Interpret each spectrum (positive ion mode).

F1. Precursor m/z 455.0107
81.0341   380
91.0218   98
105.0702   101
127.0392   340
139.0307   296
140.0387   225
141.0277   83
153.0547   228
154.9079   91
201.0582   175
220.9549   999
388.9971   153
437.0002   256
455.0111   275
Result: Neutral losses: H2O to 437.0002. By mass alone: 153.0547 C8H9O3+, 127.0392 C6H7O3+, 105.0702 C8H9+, 81.0341 C5H5O+. Formula: undetermined. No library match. Elutes at 251 s.

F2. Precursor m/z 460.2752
87.0446   27
89.0602   355 C4H9O2+
103.0394   11
117.0549   999 C5H9O3+
130.0865   10
131.0702   17
133.0860   247 C6H13O3+
161.0810   116 C7H13O4+
177.1122   71 C8H17O4+
221.1379   14
249.1340   16
267.1454   11
443.2499   69 C19H39O11+ loss of NH3
460.2746   20 precursor
Result: [M+NH4]+ of C19H38O11, probably COC(=O)COCCOCCOCCOCCOCCOCCOCCOCCO. Likely class: Carboxylic acids and derivatives. Elutes at 262 s.
Structure candidates for C19H38O11 [M+NH4]+, most likely first: 0.74 COC(=O)COCCOCCOCCOCCOCCOCCOCCOCCO; 0.05 O=C(O)CCOCCOCCOCCOCCOCCOCCOCCOCCO; 0.21 none of these

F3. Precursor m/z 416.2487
87.0446   32
89.0603   305 C4H9O2+
103.0394   12
117.0549   999 C5H9O3+
130.0867   11
131.0707   11
133.0860   230 C6H13O3+
161.0808   103 C7H13O4+
177.1122   69 C8H17O4+
221.1384   11
249.1340   13
399.2224   90 C17H35O10+ loss of NH3
416.2491   16 precursor
Result: Tentatively COC(=O)COCCOCCOCCOCCOCCOCCOCCO or a related isomer (C17H34O10, [M+NH4]+). Likely class: Carboxylic acids and derivatives. Elutes at 246 s.
Structure candidates for C17H34O10 [M+NH4]+, most likely first: 0.38 COC(=O)COCCOCCOCCOCCOCCOCCOCCO; 0.62 none of these

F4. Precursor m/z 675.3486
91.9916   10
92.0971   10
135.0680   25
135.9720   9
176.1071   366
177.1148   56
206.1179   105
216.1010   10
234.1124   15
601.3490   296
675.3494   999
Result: Neutral losses: C2H2O3 to 601.3490. Tentative formulas, best first: C35H51N2O11+ 0.29. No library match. Elutes at 243 s.

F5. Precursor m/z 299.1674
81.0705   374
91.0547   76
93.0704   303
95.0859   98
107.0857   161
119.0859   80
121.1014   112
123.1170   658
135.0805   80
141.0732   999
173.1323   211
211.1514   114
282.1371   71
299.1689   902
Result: Tentative formulas, best first: C16H27O3S+ 0.84. Under C16H27O3S+: peaks explained: 211.1514 C13H23S+, 173.1323 C13H17+, 141.0732 C8H13S+, 135.0805 C9H11O+, 123.1170 C9H15+, 121.1014 C9H13+, 119.0859 C9H11+, 107.0857 C8H11+, 95.0859 C7H11+, 93.0704 C7H9+, 91.0547 C7H7+, 81.0705 C6H9+. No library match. Elutes at 224 s.

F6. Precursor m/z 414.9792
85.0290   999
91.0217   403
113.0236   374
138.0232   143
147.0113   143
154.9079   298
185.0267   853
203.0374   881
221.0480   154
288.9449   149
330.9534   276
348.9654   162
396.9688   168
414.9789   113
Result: Neutral losses: H2O to 396.9688. By mass alone: 113.0236 C5H5O3+, 85.0290 C4H5O2+. Formula: undetermined. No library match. Elutes at 224 s.

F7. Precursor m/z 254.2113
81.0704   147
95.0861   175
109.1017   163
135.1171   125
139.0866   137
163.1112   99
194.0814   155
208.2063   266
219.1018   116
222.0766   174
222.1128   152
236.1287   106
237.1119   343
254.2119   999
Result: Tentative composition C15H28NO2+. Elutes at 241 s.

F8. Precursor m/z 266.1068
115.0755   38
134.0460   21
165.0228   18
182.0497   999 C6H8N5S+ loss of C5H8O
194.0488   24
200.0930   10
205.0544   11
231.0701   51 C11H11N4S+ loss of H2O + NH3
234.1129   19
248.0966   153 C11H14N5S+ loss of H2O
248.1286   16
248.1676   12
249.1325   11
266.1074   439 precursor
Result: [M+H]+ of C11H15N5OS, probably CSc1nc(NCC=C(C)CO)c2[nH]cnc2n1. Likely class: Imidazopyrimidines. Elutes at 251 s.
Structure candidates for C11H15N5OS [M+H]+, most likely first: 0.80 CSc1nc(NCC=C(C)CO)c2[nH]cnc2n1; 0.20 none of these

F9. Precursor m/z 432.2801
87.0446   56 C4H7O2+
89.0602   999 C4H9O2+
107.0707   34
130.0863   31
131.0703   19
133.0860   720 C6H13O3+
177.1122   217 C8H17O4+
221.1383   33
239.1487   17
283.1750   23
327.2014   28
371.2274   26
415.2537   238 C18H39O10+ loss of NH3
Result: [M+NH4]+ of C18H38O10, probably Nonaethylene glycol, OCCOCCOCCOCCOCCOCCOCCOCCOCCO. Likely class: Organooxygen compounds. Elutes at 217 s.
Structure candidates for C18H38O10 [M+NH4]+, most likely first: 0.88 Nonaethylene glycol, OCCOCCOCCOCCOCCOCCOCCOCCOCCO; 0.12 none of these

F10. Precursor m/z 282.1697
93.0703   128 C7H9+
100.0761   51
107.0859   51 C8H11+
121.0651   386 C8H9O+
127.0757   162 C7H11O2+
135.0804   73 C9H11O+
139.0754   83 C8H11O2+
201.1277   75 C14H17O+ loss of CH7NO3
219.1378   219 C14H19O2+ loss of CH5NO2
247.1329   133 C15H19O3+ loss of H2O + NH3
248.1279   70 C14H18NO3+ loss of CH6O
250.1078   61
265.1427   999
282.1705   359 precursor
Result: C15H24NO4+; most likely C15H20O4 as [M+NH4]+. No structure assigned. Elutes at 252 s.

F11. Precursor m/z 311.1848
111.0443   49 C6H7O2+
125.0597   15
153.0545   90 C8H9O3+
181.0494   49 C9H9O4+
181.1223   25
191.1065   43 C12H15O2+
209.1172   999 C12H17O3+
219.0998   13
237.1120   809 C13H17O4+ loss of C4H10O
255.1226   160 C13H19O5+ loss of C4H8
293.1749   67 C17H25O4+ loss of H2O
294.1322   11
311.1857   64 precursor
Result: C17H27O5+; most likely C17H26O5 as [M+H]+. No structure assigned. Elutes at 239 s.

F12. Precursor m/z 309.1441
109.0651   64 C7H9O+
164.0704   47 C9H10NO2+
203.1190   88 C12H15N2O+
207.0761   233 C10H11N2O3+
231.1136   651 C13H15N2O2+ loss of C2H6O3
249.1250   70
259.1078   653 C14H15N2O3+ loss of CH6O2
267.1350   66 C13H19N2O4+ loss of C2H2O
277.1188   393 C14H17N2O4+ loss of CH4O
277.1489   55
291.1341   492 C15H19N2O4+ loss of H2O
291.1639   55
292.1537   65
309.1444   999 precursor
Result: Tentative composition C15H21N2O5+. The call may need more than this one scan. Elutes at 247 s.

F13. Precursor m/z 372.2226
87.0445   28
89.0602   280 C4H9O2+
103.0393   14
117.0549   999 C5H9O3+
133.0859   204 C6H13O3+
161.0808   95 C7H13O4+
177.1123   47 C8H17O4+
249.1328   13
355.1968   123 C15H31O9+ loss of NH3
372.2193   31 precursor
Result: [M+NH4]+ of C15H30O9, probably COC(=O)COCCOCCOCCOCCOCCOCCO. Likely class: Carboxylic acids and derivatives. Elutes at 228 s.
Structure candidates for C15H30O9 [M+NH4]+, most likely first: 0.73 COC(=O)COCCOCCOCCOCCOCCOCCO; 0.05 O=C(O)CCOCCOCCOCCOCCOCCOCCO; 0.22 none of these

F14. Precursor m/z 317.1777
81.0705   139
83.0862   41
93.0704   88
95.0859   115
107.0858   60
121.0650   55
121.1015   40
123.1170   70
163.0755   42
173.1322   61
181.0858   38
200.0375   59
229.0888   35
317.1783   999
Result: By mass alone: 123.1170 C9H15+, 121.1015 C9H13+, 107.0858 C8H11+, 95.0859 C7H11+, 93.0704 C7H9+, 81.0705 C6H9+. Tentative formulas, best first: C16H29O4S+ 0.08. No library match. Elutes at 240 s.

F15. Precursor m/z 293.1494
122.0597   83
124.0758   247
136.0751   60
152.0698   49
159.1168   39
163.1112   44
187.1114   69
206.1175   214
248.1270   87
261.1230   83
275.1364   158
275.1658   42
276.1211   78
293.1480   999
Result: Neutral losses: CH4O to 261.1230. By mass alone: 159.1168 C12H15+, 124.0758 C7H10NO+. Formula: undetermined. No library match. Elutes at 221 s.

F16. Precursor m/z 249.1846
95.0495   306 C6H7O+
95.0859   330 C7H11+
105.0702   266 C8H9+
109.1015   302 C8H13+
115.0759   379 C6H11O2+
119.0859   266 C9H11+
137.0966   326 C9H13O+
147.1174   301 C11H15+
189.1280   267 C13H17O+ loss of C3H8O
204.1022   639
217.0972   681
221.1901   531 C15H25O+ loss of CO
232.0972   407
249.1855   999 precursor
Result: Tentative composition C16H25O2+. Elutes at 245 s.
Structure candidates for C16H26O3 [M+H-H2O]+, most likely first: 0.04 5-Hexyl-2-furanhexanoic acid, CCCCCCc1ccc(CCCCCC(=O)O)o1; 0.03 3,4-Dimethyl-5-propyl-2-furanheptanoic acid, CCCc1oc(CCCCCCC(=O)O)c(C)c1C; 0.03 5-Butyl-2-furanoctanoic acid, CCCCc1ccc(CCCCCCCC(=O)O)o1; 0.90 none of these

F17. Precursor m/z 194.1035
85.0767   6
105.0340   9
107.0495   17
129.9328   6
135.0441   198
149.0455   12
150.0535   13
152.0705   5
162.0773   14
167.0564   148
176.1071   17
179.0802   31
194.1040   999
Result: Likely siloxane background ion. Elutes at 268 s.

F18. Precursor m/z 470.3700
96.0813   62 C6H10N+
113.1075   30
114.0916   165 C6H12NO+
208.1811   14
209.1649   221 C12H21N2O+
226.1914   68 C12H24N3O+
227.1750   30
228.1596   71 C12H22NO3+
321.2658   16
322.2487   256 C18H32N3O2+
339.2755   23
340.2603   36
435.3332   506 C24H43N4O3+ loss of H2O + NH3
453.3436   999 C24H45N4O4+ loss of NH3
Result: Tentatively O=C1CCCCCNC(=O)CCCCCNC(=O)CCCCCNC(=O)CCCCCN1 (C24H44N4O4, [M+NH4]+). Likely class: Lactams. Elutes at 244 s.
Structure candidates for C24H44N4O4 [M+NH4]+, most likely first: 0.63 O=C1CCCCCNC(=O)CCCCCNC(=O)CCCCCNC(=O)CCCCCN1; 0.37 none of these

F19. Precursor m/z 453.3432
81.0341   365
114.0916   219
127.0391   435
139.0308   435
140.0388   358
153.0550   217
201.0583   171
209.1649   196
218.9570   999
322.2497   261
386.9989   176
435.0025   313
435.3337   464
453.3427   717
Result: C24H45N4O4+; most likely C24H44N4O4 as [M+H]+. No structure assigned. Elutes at 249 s.

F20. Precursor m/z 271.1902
81.0705   173 C6H9+
83.0862   158 C6H11+
93.0704   189 C7H9+
95.0861   205 C7H11+
107.0860   182 C8H11+
109.1015   164 C8H13+
119.0859   237 C9H11+
121.1013   209 C9H13+
133.1014   412 C10H13+
151.1119   147 C10H15O+
189.1640   487 C14H21+ loss of CH6O4
207.1748   246 C14H23O+ loss of CH2O2 + H2O
235.1694   430 C15H23O2+ loss of 2 H2O
271.1905   999 precursor
Result: C15H27O4+; most likely C15H26O4 as [M+H]+. No structure assigned. Likely class: Fatty Acyls. Elutes at 235 s.

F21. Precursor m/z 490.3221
83.0502   32
87.0446   112 C4H7O2+
89.0603   999 C4H9O2+
107.0704   37
131.0708   46 C6H11O3+
133.0861   857 C6H13O3+
175.0962   38
177.1124   267 C8H17O4+
199.1137   35
221.1377   67
239.1488   72 C10H23O6+
283.1729   48
431.0355   34
473.2961   94 C21H45O11+ loss of NH3
Result: Tentatively COCCOCCOCCOCCOCCOCCOCCOCCOCCOCCO (C21H44O11, [M+NH4]+). Elutes at 255 s.
Structure candidates for C21H44O11 [M+NH4]+, most likely first: 0.69 COCCOCCOCCOCCOCCOCCOCCOCCOCCOCCO; 0.31 none of these

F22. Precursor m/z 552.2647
75.9093   28
87.0446   342 C4H7O2+
105.0550   56 C4H9O3+
127.0755   34
155.0703   999 C8H11O3+
173.0812   267 C8H13O4+
173.0943   43
191.0916   111 C8H15O5+
241.1076   109 C12H17O5+
259.1173   301 C12H19O6+
276.0312   38
277.1288   71 C12H21O7+
345.1547   123 C16H25O8+
363.1640   90
Result: [M+NH4]+ of C24H38O13, probably CC(O)CC(=O)OC(C)CC(=O)OC(C)CC(=O)OC(C)CC(=O)OC(C)CC(=O)OC(C)CC(=O)O. Elutes at 241 s.
Structure candidates for C24H38O13 [M+NH4]+, most likely first: 0.76 CC(O)CC(=O)OC(C)CC(=O)OC(C)CC(=O)OC(C)CC(=O)OC(C)CC(=O)OC(C)CC(=O)O; 0.24 none of these

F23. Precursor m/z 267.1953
81.0704   395 C6H9+
85.0654   167 C5H9O+
93.0702   239 C7H9+
95.0860   565 C7H11+
107.0859   265 C8H11+
109.1015   380 C8H13+
119.0859   189 C9H11+
121.1015   282 C9H13+
147.1169   218 C11H15+
191.1179   451
203.1794   175 C15H23+ loss of CH2O2 + H2O
235.1081   880
239.2006   815 C15H27O2+ loss of CO
267.1963   999 precursor
Result: The ion is C16H27O3+. Elutes at 254 s.

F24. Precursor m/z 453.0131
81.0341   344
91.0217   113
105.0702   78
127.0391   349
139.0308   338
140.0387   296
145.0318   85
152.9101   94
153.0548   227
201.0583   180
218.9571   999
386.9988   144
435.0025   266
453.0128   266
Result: Neutral losses: H2O to 435.0025. By mass alone: 153.0548 C8H9O3+, 127.0391 C6H7O3+, 105.0702 C8H9+, 81.0341 C5H5O+. Formula: undetermined. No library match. Elutes at 250 s.

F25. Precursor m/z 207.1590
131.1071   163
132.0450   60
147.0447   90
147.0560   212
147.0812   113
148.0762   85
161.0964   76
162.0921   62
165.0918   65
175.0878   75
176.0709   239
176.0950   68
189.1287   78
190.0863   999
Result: Tentative composition C10H23O4+. Much of the strong signal is not assigned to this ion. Elutes at 258 s.

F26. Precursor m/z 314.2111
123.0806   12
186.1282   13
187.1356   32
200.1433   214 C14H18N+
214.1592   54 C15H20N+
215.1670   590 C15H21N+•
219.1022   12
247.0966   11
247.1571   20
279.1233   33
279.1564   10
282.0986   15
297.1336   32
314.2117   999 precursor
Result: C20H28NO2+; most likely C20H27NO2 as [M+H]+. No structure assigned. Elutes at 261 s.

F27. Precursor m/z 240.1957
86.0606   124 C4H8NO+
87.0447   301 C4H7O2+
98.0605   109 C5H8NO+
104.0710   999 C4H10NO2+
116.0709   78 C5H10NO2+
166.0862   182
170.1172   101 C9H16NO2+ loss of C5H10
172.1332   573 C9H18NO2+ loss of C5H8
180.1019   137
204.1381   125
208.0970   379
222.1490   194
223.0965   209
240.1958   954 precursor
Result: C14H26NO2+; most likely C14H25NO2 as [M+H]+. No structure assigned. Elutes at 238 s.
Structure candidates for C14H25NO2 [M+H]+, most likely first: 0.11 CC(C)=CCN(CC=C(C)C)CCCC(=O)O (in silico); 0.89 none of these

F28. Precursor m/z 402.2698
89.0602   768 C4H9O2+
103.0758   999 C5H11O2+
133.0860   539 C6H13O3+
147.1015   366 C7H15O3+
177.1124   144 C8H17O4+
304.2626   62
335.1491   58
341.2166   57
349.1272   57
349.1674   57
353.1218   62
367.1391   59
367.1800   59
385.2438   341 C17H37O9+ loss of NH3
Result: [M+NH4]+ of C17H36O9, probably COCCOCCOCCOCCOCCOCCOCCOCCO. Elutes at 239 s.
Structure candidates for C17H36O9 [M+NH4]+, most likely first: 0.75 COCCOCCOCCOCCOCCOCCOCCOCCO; 0.25 none of these

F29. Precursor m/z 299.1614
83.0861   282 C6H11+
98.9848   201 H4O4P+
101.0965   487 C6H13O+
125.0002   50 C2H6O4P+
137.0596   33
142.1232   43
143.0105   168 C2H8O5P+
167.0704   33
199.0731   999 C6H16O5P+
235.1692   55
263.1651   105
281.1761   38
282.1329   107
299.1631   380 precursor
Result: Tentatively Bis(2-butoxyethyl) hydrogen phosphate, CCCCOCCOP(=O)(O)OCCOCCCC (C12H27O6P, [M+H]+). Likely class: Organic phosphoric acids and derivatives. Elutes at 214 s.
Structure candidates for C12H27O6P [M+H]+, most likely first: 0.58 Bis(2-butoxyethyl) hydrogen phosphate, CCCCOCCOP(=O)(O)OCCOCCCC; 0.42 none of these

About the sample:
Acquired on: Q Exactive
This injection: run type: pooled QC; method: basic mobile phase
Study: 2D-DOM I
